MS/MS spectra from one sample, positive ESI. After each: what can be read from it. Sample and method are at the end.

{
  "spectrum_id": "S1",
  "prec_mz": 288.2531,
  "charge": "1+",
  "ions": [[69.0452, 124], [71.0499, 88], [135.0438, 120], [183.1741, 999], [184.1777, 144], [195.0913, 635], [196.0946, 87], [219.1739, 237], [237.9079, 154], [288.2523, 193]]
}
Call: The ion is C16H34NO3+. It comes off at 36.1 min.

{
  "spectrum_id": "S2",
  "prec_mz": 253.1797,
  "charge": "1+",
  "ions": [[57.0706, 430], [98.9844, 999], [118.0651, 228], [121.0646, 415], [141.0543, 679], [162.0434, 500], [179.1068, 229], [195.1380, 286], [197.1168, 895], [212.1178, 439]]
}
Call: C15H25O3+; most likely C15H24O3 as [M+H]+. No structure assigned. It comes off at 36.1 min.
Fragment ions: 57.0706 C4H9+; 121.0646 C8H9O+; 141.0543 C7H9O3+; 179.1068 C11H15O2+ loss of C4H10O; 195.1380 C12H19O2+ loss of C3H6O; 197.1168 C11H17O3+ loss of C4H8

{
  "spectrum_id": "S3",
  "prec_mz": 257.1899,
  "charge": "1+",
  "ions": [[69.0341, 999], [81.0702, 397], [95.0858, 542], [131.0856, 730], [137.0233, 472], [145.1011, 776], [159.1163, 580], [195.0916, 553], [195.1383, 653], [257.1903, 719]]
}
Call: C18H25O+; most likely C18H24O as [M+H]+. No structure assigned. It comes off at 36.1 min.
Fragment ions: 69.0341 C4H5O+; 81.0702 C6H9+; 95.0858 C7H11+; 131.0856 C10H11+; 145.1011 C11H13+; 159.1163 C12H15+ loss of C6H10O; 257.1903 C18H25O+ (precursor)
Possible structures for C18H24O [M+H]+ (probability): Cc1ccc2c(c1)C1(C)CCCC(C)(C=O)C1CC2: 0.12; Cc1ccc2c(c1)CCC1C(C)(C=O)CCCC21C (in silico): 0.08; other: 0.80

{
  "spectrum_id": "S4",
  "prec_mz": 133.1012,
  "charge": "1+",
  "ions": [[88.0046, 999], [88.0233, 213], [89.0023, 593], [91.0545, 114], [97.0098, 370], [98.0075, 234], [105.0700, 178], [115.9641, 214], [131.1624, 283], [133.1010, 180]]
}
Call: The ion is C10H13+. May be an in-source fragment. Much of the strong signal is not assigned to this ion. It comes off at 36.1 min.

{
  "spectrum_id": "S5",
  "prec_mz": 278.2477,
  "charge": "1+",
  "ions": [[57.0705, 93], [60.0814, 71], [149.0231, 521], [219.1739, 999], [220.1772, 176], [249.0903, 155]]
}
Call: Tentative composition C18H32NO+. The call may need more than this one scan. It comes off at 36.2 min.
Fragment ions: 57.0705 C4H9+; 60.0814 C3H10N+; 219.1739 C15H23O+ loss of C3H9N

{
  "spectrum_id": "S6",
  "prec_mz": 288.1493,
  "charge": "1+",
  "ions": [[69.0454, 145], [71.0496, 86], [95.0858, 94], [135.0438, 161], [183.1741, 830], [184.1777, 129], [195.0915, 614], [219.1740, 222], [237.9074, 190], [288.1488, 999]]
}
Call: C19H18N3+; most likely C19H17N3 as [M+H]+. No structure assigned. It comes off at 36.1 min.

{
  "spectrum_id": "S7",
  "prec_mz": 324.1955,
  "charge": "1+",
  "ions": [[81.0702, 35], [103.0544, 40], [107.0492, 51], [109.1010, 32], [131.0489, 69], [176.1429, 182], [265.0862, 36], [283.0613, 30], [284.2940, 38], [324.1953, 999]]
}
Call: Tentative composition C21H26NO2+. It comes off at 36.2 min.
Fragment ions: 81.0702 C6H9+; 103.0544 C8H7+; 107.0492 C7H7O+; 109.1010 C8H13+; 131.0489 C9H7O+; 176.1429 C12H18N+; 324.1953 C21H26NO2+ (precursor)

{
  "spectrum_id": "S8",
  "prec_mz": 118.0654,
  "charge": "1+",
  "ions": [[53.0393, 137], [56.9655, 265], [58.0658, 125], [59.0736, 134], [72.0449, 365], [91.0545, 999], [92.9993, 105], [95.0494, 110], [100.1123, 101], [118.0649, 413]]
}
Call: The ion is C8H8N+. It comes off at 36.2 min.

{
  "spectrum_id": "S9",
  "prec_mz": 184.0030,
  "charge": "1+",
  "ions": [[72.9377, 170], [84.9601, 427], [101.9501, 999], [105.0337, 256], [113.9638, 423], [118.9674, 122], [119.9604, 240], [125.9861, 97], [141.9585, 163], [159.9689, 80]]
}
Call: Likely inorganic or metal-containing ion. It comes off at 36.1 min.

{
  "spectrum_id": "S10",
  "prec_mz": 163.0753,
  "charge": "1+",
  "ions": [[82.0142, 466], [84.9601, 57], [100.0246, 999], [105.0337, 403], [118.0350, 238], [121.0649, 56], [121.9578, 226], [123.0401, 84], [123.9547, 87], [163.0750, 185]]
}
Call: Tentative composition C10H11O2+. The call may need more than this one scan. Much of the strong signal is not assigned to this ion. It comes off at 36.1 min.

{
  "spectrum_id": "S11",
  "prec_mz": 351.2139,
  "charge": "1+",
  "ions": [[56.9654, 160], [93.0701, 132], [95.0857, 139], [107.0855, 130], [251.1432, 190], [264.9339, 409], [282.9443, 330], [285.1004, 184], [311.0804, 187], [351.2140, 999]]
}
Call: Tentative composition C18H32NaO5+. The call may need more than this one scan. It comes off at 36.1 min.

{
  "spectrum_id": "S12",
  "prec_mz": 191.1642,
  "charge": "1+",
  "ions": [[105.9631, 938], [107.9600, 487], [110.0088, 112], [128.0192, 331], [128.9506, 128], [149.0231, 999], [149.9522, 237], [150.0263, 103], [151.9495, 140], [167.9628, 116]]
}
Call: Tentative composition C10H23O3+. The call may need more than this one scan. Much of the strong signal is not assigned to this ion. It comes off at 36.2 min.

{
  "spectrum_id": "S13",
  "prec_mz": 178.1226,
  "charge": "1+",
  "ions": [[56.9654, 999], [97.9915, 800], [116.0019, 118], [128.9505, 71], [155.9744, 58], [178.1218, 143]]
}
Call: Tentative composition C11H16NO+. The call may need more than this one scan. Much of the strong signal is not assigned to this ion. It comes off at 36.1 min.

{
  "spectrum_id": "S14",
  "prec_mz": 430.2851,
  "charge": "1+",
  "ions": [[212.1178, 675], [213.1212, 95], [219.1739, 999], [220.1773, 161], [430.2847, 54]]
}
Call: Tentative composition C28H36N3O+. It comes off at 36.1 min.
Fragment ions: 212.1178 C13H14N3+; 219.1739 C15H23O+; 430.2847 C28H36N3O+ (precursor)
Possible structures for C28H35N3O [M+H]+ (probability): CC(C)(C)c1cc(CNC(=Nc2ccccc2)Nc2ccccc2)cc(C(C)(C)C)c1O (in silico): 0.13; other: 0.87

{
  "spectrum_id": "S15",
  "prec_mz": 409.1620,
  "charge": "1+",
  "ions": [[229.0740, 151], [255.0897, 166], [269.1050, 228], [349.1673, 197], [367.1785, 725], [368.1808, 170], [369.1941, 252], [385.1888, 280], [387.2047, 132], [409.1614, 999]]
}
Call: The ion is C22H26NaO6+. This ion alone may not settle the call. Much of the strong signal is not assigned to this ion. It comes off at 36.2 min.

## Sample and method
Species: Nelumbo nucifera
MS platform: Q Exactive
Study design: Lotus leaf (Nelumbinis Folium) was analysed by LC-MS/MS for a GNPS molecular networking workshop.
Material: leaf
Method: Q Exactive
Project: Workshop molecular network
